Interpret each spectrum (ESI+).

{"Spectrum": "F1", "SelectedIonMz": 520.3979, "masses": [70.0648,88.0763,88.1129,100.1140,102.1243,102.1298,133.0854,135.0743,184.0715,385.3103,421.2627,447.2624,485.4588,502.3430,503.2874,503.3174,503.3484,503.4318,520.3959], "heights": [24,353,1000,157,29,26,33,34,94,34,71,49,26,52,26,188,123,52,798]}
Fragments with one fitting formula: 88.1129 C5H14N+, 88.0763 C4H10NO+. Eluted at 301 s.

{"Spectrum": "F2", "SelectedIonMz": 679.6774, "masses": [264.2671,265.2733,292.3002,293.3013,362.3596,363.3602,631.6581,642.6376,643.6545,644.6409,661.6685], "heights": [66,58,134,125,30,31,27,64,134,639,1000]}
Reads as inorganic or metal-containing ion. Estimated probability 0.80. Eluted at 552 s.

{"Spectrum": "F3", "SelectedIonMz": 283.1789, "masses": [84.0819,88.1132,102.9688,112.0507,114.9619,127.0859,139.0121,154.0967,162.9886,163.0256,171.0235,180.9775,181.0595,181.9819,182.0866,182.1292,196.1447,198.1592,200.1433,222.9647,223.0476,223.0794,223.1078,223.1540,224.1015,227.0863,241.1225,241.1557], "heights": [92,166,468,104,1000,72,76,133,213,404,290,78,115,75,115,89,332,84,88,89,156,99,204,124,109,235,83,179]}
Fragments with one fitting formula: 88.1132 C5H14N+, 84.0819 C5H10N+. Eluted at 799 s.

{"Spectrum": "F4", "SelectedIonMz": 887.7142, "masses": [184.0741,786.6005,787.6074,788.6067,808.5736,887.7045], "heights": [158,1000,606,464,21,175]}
A weak lead: PC 42:3, C50H94NO8P, [M+NH4]+. What was isolated is the M+2 isotope of that ion. Estimated probability 0.51. Eluted at 416 s.

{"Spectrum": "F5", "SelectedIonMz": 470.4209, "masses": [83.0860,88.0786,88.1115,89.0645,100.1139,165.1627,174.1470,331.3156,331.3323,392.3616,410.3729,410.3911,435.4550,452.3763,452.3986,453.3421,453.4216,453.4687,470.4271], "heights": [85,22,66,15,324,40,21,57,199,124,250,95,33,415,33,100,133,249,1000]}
Fragments with one fitting formula: 88.1115 C5H14N+, 83.0860 C6H11+. Eluted at 297 s.

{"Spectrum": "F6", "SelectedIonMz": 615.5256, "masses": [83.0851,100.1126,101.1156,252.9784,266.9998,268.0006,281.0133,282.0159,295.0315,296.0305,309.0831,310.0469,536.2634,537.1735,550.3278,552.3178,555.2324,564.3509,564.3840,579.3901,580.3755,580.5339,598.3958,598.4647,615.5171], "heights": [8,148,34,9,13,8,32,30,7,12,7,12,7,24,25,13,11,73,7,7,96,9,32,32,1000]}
Fragments with one fitting formula: 100.1126 C6H14N+, 83.0851 C6H11+. Eluted at 727 s.

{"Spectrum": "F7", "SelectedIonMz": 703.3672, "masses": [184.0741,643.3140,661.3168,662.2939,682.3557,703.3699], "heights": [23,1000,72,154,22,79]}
No annotation. Eluted at 157 s.

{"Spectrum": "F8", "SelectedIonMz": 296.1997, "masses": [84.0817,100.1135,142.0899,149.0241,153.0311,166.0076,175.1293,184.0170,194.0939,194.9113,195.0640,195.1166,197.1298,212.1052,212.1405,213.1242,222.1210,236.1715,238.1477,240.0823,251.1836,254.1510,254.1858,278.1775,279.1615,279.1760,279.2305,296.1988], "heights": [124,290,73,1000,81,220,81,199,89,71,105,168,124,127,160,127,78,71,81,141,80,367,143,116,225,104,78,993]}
Fragments with one fitting formula: 84.0817 C5H10N+. Eluted at 236 s.

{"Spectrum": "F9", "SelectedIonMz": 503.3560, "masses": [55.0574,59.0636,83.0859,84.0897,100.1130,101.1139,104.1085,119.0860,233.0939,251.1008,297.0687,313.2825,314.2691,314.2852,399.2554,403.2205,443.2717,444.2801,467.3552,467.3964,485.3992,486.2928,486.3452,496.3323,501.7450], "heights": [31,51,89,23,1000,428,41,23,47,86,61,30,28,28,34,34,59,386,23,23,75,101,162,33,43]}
Tentative composition C25H52NaO8+. Another ion of the same compound would help confirm this. Eluted at 92 s.

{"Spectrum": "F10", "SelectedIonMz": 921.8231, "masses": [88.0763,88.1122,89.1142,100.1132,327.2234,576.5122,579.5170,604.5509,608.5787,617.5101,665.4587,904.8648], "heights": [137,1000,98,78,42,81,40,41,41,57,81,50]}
Fragments with one fitting formula: 100.1132 C6H14N+, 88.1122 C5H14N+, 88.0763 C4H10NO+. Eluted at 633 s.

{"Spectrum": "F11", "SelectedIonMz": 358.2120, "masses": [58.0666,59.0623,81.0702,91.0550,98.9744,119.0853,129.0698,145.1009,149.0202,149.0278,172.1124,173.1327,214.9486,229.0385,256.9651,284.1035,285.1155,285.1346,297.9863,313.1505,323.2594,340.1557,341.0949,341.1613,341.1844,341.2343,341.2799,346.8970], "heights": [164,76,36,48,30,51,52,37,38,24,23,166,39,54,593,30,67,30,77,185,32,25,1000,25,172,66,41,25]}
Fragments with one fitting formula: 173.1327 C13H17+, 129.0698 C10H9+, 119.0853 C9H11+. Eluted at 65 s.

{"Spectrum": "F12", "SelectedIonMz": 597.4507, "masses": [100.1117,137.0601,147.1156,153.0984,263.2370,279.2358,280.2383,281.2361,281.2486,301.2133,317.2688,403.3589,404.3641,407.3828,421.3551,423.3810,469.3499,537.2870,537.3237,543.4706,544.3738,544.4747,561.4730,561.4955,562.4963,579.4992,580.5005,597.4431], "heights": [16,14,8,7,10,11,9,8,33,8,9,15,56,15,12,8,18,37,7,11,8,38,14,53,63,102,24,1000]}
Losses from the precursor: HCl to 561.4730. Fragments with one fitting formula: 100.1117 C6H14N+. Eluted at 159 s.

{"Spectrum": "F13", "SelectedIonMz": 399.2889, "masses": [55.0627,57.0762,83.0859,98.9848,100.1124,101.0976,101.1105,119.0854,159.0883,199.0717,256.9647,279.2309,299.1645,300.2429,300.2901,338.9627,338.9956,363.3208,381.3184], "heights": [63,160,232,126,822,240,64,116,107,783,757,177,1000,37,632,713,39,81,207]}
Fragments with one fitting formula: 119.0854 C9H11+, 100.1124 C6H14N+, 83.0859 C6H11+. Eluted at 139 s.

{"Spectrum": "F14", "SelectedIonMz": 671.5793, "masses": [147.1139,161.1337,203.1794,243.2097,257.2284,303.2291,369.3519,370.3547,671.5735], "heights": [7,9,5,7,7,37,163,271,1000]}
Tentative composition C45H76NaO2+. Eluted at 668 s.

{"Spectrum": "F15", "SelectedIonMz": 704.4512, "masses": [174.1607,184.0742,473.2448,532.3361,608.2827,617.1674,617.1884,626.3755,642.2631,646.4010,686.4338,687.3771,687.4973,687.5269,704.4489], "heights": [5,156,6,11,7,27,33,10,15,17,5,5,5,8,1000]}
Probably PS 30:2, C36H66NO10P, as [M+H]+. Estimated probability 0.73. Eluted at 119 s.
Annotated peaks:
- 184.0742 C5H15NO4P+
- 704.4489 C36H67NO10P+ precursor

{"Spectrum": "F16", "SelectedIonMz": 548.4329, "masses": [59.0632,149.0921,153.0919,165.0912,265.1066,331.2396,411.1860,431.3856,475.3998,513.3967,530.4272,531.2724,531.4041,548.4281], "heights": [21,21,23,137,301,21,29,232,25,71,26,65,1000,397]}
[M+NH4]+ of C33H54O5; probably vitamin e succinate, Cc1c(C)c2c(c(C)c1OC(=O)CCC(=O)O)CCC(C)(CCCC(C)CCCC(C)CCCC(C)C)O2 or a near isomer. Likely class: Prenol lipids. Estimated probability 0.90. Eluted at 270 s.
Annotated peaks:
- 165.0912 C10H13O2+
- 265.1066 C14H17O5+
- 513.3967 C33H53O4+
- 531.4041 C33H55O5+
- 548.4281 C33H58NO5+ precursor
Chance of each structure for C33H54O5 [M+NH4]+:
- vitamin e succinate, Cc1c(C)c2c(c(C)c1OC(=O)CCC(=O)O)CCC(C)(CCCC(C)CCCC(C)CCCC(C)C)O2: 0.90
- none of these: 0.10

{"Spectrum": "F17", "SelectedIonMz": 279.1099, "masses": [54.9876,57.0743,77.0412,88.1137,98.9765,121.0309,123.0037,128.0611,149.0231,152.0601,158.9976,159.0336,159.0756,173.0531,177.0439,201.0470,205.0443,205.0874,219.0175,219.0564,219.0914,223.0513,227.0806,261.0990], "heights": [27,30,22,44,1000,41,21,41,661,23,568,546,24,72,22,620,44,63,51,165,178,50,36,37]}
Reads as metal adduct ion. This scan alone may not settle the call. Estimated probability 0.75. Eluted at 271 s.

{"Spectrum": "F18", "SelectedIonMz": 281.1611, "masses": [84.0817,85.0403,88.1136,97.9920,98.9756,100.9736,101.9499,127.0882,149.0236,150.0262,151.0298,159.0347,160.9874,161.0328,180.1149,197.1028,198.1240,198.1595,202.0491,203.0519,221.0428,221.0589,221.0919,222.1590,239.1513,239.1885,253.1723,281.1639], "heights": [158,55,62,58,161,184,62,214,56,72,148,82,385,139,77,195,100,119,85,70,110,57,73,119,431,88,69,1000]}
Losses from the precursor: C2H2O to 239.1513. Fragments with one fitting formula: 85.0403 C3H5N2O+, 84.0817 C5H10N+. Commonly read as 84.0817 (lysine or pipecolate immonium), though other structures fit. Eluted at 782 s.

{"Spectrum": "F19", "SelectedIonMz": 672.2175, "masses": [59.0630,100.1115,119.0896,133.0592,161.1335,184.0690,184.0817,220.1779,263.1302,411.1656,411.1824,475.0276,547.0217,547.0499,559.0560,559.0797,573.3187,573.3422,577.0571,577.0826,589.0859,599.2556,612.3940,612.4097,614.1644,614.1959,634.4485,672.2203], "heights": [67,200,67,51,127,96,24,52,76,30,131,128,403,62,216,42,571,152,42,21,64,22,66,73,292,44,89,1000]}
Fragments with one fitting formula: 161.1335 C12H17+, 100.1115 C6H14N+. Eluted at 235 s.

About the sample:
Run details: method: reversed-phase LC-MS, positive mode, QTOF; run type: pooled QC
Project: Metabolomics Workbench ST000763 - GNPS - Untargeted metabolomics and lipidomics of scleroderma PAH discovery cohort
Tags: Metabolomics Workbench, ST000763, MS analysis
